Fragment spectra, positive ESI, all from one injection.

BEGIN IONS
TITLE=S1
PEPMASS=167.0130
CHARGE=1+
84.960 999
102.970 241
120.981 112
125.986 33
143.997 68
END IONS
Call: Reads as inorganic or metal-containing ion. (p = 0.80). Elutes at 481 s.

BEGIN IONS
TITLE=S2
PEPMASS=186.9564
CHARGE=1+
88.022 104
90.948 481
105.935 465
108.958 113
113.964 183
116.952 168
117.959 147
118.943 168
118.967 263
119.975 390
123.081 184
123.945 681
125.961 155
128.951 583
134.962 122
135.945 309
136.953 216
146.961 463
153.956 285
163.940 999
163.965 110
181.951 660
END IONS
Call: Reads as inorganic or metal-containing ion. (p = 0.80). Elutes at 470 s.

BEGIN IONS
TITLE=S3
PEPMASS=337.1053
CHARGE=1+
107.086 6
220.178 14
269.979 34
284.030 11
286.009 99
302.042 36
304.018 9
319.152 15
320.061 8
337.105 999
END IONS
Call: Best ion formula, uncertain: C18H18NaO5+. Another ion of the same compound would help confirm this. Elutes at 480 s.

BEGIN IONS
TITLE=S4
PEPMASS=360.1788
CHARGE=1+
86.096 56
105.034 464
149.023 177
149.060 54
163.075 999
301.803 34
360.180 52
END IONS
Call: Tentatively Di(propylene glycol) dibenzoate, CC(COCC(C)OC(=O)c1ccccc1)OC(=O)c1ccccc1 or a related isomer (C20H22O5, [M+NH4]+). (p = 0.59). Elutes at 448 s.
Structure candidates for C20H22O5 [M+NH4]+, most likely first: Di(propylene glycol) dibenzoate, CC(COCC(C)OC(=O)c1ccccc1)OC(=O)c1ccccc1: 24%; 2-(2-benzoyloxypropoxy)propyl benzoate, CC(COC(=O)c1ccccc1)OCC(C)OC(=O)c1ccccc1: 13%; 3-(3-benzoyloxypropoxy)propyl benzoate, O=C(OCCCOCCCOC(=O)c1ccccc1)c1ccccc1: 9%; 2-(1-benzoyloxypropan-2-yloxy)propyl benzoate, CC(COC(=O)c1ccccc1)OC(C)COC(=O)c1ccccc1: 8%; other: 46%
Assigned peaks: 105.034 C7H5O+; 149.023 C8H5O3+; 149.060 C9H9O2+; 163.075 C10H11O2+; 360.180 C20H26NO5+ precursor

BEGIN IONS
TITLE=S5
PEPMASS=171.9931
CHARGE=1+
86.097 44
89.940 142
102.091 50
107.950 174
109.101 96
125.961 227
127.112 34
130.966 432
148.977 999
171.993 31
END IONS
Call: Reads as inorganic or metal-containing ion. (p = 0.80). Elutes at 470 s.

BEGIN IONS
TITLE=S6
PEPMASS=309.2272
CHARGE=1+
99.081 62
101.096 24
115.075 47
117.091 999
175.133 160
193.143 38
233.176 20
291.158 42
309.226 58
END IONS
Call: Tentatively PPG (5), CC(O)COC(C)COC(C)COC(C)COC(C)CO or a related isomer (C15H32O6, [M+H]+). Class: Organooxygen compounds. (p = 0.50). Elutes at 469 s.
Structure candidates for C15H32O6 [M+H]+, most likely first: PPG (5), CC(O)COC(C)COC(C)COC(C)COC(C)CO: 20%; OCCCOCCCOCCCOCCCOCCCO: 10%; CC(O)COCC(C)OC(C)COCC(C)OC(C)CO: 8%; CC(O)COC(C)COCC(C)OCC(C)OCC(C)O: 5%; CC(O)COCC(C)OCC(C)OCC(C)OCC(C)O (in silico): 3%; other: 54%
Assigned peaks: 99.081 C6H11O+; 115.075 C6H11O2+; 117.091 C6H13O2+; 175.133 C9H19O3+; 309.226 C15H33O6+ precursor

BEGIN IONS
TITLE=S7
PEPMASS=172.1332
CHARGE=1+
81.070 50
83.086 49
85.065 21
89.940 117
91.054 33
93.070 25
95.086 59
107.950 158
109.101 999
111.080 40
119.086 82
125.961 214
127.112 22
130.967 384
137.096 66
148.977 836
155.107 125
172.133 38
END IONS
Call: Ion C9H18NO2+, likely [M+NH4]+ of C9H14O2; structure open. Much of the strong signal is not assigned to this ion. Elutes at 452 s.

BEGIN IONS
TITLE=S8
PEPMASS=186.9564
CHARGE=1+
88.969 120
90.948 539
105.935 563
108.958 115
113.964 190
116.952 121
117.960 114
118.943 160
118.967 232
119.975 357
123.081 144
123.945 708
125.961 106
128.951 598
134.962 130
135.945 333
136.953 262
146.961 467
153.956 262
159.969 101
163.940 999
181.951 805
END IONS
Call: Reads as inorganic or metal-containing ion. (p = 0.80). Elutes at 450 s.

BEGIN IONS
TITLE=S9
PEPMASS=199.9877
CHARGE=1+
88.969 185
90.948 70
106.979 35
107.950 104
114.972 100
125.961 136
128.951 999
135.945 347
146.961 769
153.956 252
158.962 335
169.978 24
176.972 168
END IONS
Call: Reads as inorganic or metal-containing ion. (p = 0.80). Elutes at 475 s.

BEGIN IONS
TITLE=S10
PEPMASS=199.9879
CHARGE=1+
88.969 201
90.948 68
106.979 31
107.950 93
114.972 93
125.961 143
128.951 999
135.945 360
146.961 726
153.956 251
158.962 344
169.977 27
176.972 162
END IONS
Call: Reads as inorganic or metal-containing ion. (p = 0.80). Elutes at 468 s.

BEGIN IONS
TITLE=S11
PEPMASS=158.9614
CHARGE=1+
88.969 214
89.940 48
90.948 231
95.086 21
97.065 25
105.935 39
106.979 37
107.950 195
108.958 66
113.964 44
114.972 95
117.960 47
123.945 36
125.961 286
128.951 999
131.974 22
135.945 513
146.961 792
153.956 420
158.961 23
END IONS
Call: Reads as inorganic or metal-containing ion. (p = 0.80). Elutes at 448 s.

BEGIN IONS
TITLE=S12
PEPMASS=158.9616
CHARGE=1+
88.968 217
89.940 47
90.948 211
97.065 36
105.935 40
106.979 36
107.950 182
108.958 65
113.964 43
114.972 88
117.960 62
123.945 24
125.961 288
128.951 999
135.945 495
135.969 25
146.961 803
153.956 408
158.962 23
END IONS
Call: Reads as inorganic or metal-containing ion. (p = 0.80). Elutes at 464 s.

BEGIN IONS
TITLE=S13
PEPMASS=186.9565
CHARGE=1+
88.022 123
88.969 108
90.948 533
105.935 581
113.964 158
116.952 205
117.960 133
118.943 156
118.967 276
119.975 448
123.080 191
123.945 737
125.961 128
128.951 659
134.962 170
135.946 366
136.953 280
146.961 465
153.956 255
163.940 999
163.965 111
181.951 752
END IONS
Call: Reads as inorganic or metal-containing ion. (p = 0.80). Elutes at 480 s.

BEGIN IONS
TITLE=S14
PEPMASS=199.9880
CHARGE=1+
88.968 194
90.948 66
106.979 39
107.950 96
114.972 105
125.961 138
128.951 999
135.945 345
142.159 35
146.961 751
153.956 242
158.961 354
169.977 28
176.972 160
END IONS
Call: Reads as inorganic or metal-containing ion. (p = 0.80). Elutes at 457 s.

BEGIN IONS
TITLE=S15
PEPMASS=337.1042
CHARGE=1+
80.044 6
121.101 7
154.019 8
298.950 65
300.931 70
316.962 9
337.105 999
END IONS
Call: Ion formula C15H22KO6+; adduct and structure open. Another ion of the same compound would help confirm this. Elutes at 469 s.

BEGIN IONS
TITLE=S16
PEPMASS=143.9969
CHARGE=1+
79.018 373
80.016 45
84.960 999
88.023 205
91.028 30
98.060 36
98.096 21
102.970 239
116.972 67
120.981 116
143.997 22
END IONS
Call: Probably not a sample metabolite as such: calcium adduct ion, CaC3H6NO3+. (p = 0.58). Elutes at 463 s.

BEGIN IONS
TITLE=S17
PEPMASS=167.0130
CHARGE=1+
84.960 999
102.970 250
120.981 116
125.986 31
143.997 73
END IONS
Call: Reads as inorganic or metal-containing ion. (p = 0.80). Elutes at 452 s.

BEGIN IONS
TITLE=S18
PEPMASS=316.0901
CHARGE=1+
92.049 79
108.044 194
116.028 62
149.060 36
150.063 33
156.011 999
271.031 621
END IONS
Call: Losses from the precursor: C2H7N to 271.031. By mass alone: 92.049 C6H6N+. Formula candidates: C13H13F3N3O3+ 0.24. Elutes at 453 s.

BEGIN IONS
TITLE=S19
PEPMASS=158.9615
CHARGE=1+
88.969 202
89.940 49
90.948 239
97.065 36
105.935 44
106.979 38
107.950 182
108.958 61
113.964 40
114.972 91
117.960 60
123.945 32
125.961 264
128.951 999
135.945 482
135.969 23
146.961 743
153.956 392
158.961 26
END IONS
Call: Reads as inorganic or metal-containing ion. (p = 0.80). Elutes at 471 s.

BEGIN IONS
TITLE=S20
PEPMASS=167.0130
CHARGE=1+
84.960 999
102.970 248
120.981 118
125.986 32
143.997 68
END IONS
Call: Reads as inorganic or metal-containing ion. (p = 0.80). Elutes at 472 s.

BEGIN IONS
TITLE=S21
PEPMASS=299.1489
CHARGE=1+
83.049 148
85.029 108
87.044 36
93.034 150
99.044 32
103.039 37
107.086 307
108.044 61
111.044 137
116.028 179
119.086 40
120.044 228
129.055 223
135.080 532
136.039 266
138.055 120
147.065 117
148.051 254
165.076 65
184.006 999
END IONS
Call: Best ion formula, uncertain: C15H23O6+. This scan alone may not settle the call. Elutes at 457 s.

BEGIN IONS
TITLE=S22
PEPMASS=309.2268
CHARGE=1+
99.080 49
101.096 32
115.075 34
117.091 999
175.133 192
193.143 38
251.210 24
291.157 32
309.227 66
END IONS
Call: Tentatively PPG (5), CC(O)COC(C)COC(C)COC(C)COC(C)CO or a related isomer (C15H32O6, [M+H]+). Class: Organooxygen compounds. (p = 0.51). Elutes at 463 s.
Structure candidates for C15H32O6 [M+H]+, most likely first: PPG (5), CC(O)COC(C)COC(C)COC(C)COC(C)CO: 20%; OCCCOCCCOCCCOCCCOCCCO: 10%; CC(O)COCC(C)OC(C)COCC(C)OC(C)CO: 8%; CC(O)COC(C)COCC(C)OCC(C)OCC(C)O: 5%; CC(O)COCC(C)OCC(C)OCC(C)OCC(C)O (in silico): 3%; other: 54%
Assigned peaks: 99.080 C6H11O+; 117.091 C6H13O2+; 175.133 C9H19O3+; 309.227 C15H33O6+ precursor
